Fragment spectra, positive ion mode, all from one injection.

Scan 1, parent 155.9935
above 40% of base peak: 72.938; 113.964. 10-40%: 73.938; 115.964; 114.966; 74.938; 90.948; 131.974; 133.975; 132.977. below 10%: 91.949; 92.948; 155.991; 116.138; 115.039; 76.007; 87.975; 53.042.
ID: Reads as inorganic or metal-containing ion. Elutes at 943 s.

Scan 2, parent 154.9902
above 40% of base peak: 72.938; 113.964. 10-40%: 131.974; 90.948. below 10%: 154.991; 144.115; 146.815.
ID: Reads as inorganic or metal-containing ion. Elutes at 943 s.

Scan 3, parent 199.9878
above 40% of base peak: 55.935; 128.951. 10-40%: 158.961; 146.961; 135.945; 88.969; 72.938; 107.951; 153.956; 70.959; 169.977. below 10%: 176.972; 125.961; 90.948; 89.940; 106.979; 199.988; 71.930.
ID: Reads as inorganic or metal-containing ion. Elutes at 943 s.

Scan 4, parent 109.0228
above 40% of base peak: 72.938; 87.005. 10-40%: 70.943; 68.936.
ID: Reads as inorganic or metal-containing ion. Elutes at 944 s.

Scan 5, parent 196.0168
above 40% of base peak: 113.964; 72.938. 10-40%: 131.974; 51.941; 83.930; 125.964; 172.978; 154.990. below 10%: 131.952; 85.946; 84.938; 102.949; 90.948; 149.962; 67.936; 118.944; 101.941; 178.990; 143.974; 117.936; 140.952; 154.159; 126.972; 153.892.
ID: Reads as inorganic or metal-containing ion. Elutes at 944 s.

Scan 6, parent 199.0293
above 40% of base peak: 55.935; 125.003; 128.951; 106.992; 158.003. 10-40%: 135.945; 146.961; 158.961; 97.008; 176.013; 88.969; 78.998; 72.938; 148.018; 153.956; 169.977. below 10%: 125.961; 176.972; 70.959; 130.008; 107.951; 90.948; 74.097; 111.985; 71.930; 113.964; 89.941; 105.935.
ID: Reads as inorganic or metal-containing ion. Elutes at 944 s.

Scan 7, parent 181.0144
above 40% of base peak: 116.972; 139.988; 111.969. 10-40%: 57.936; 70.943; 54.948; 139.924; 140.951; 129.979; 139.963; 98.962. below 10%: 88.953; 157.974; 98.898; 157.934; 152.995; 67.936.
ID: Reads as inorganic or metal-containing ion. Elutes at 945 s.

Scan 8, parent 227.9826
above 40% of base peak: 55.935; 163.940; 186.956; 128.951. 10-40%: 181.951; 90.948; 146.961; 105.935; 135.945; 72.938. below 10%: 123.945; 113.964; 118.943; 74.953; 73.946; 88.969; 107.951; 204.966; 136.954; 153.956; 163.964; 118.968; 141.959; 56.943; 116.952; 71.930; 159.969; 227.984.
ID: Reads as inorganic or metal-containing ion. Elutes at 945 s.

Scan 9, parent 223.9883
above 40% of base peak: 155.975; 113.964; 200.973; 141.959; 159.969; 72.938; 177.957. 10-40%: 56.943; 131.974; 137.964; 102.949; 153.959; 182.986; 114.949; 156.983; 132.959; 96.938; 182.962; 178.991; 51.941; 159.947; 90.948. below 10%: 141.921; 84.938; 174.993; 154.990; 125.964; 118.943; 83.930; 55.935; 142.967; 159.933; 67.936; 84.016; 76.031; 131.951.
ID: Reads as inorganic or metal-containing ion. Elutes at 945 s.

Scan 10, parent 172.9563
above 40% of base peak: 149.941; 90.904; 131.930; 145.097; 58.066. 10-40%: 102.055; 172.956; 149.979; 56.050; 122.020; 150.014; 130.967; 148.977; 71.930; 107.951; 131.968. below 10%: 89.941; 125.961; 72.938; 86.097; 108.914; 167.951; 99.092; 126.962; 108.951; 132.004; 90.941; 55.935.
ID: Reads as inorganic or metal-containing ion. Elutes at 946 s.

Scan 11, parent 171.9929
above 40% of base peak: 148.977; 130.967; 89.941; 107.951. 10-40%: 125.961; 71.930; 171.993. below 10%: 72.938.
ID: Reads as inorganic or metal-containing ion. Elutes at 946 s.

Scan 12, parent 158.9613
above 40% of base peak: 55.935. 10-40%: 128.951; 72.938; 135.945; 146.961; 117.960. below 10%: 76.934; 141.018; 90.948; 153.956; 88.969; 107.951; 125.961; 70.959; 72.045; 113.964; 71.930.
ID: Reads as inorganic or metal-containing ion. Elutes at 946 s.

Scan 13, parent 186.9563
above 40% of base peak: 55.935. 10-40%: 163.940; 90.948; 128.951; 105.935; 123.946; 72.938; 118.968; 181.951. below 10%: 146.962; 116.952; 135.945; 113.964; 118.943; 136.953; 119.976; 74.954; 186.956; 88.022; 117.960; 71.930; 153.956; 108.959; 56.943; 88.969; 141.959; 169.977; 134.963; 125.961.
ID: Reads as inorganic or metal-containing ion. Elutes at 946 s.

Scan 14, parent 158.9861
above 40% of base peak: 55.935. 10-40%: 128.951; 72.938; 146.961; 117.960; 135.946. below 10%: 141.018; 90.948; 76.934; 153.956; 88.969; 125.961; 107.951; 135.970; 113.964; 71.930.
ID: Reads as inorganic or metal-containing ion. Elutes at 946 s.

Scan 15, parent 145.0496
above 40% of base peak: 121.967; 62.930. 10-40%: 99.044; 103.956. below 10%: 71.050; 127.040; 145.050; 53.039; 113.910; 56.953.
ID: Mass differences fit CH2O2 to 99.044. Peaks explained: 127.040 C6H7O3+, 99.044 C5H7O2+, 71.050 C4H7O+, 53.039 C4H5+. The ion is C6H9O4+. Much of the strong signal is not assigned to this ion. Elutes at 946 s.

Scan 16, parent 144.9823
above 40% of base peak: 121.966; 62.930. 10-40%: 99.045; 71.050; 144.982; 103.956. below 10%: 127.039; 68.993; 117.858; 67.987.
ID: Reads as inorganic or metal-containing ion. Elutes at 947 s.

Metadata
Sample origin: Mus musculus
Mass spectrometer: Q Exactive
Preparation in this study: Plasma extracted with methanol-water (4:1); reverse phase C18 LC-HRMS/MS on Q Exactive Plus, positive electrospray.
This injection: treatment: prebiotic; extract: methanol-water (4:1); method: C18 positive, Q Exactive Plus; health: healthy; strain: C57Bl/6j; material: blood plasma
Project: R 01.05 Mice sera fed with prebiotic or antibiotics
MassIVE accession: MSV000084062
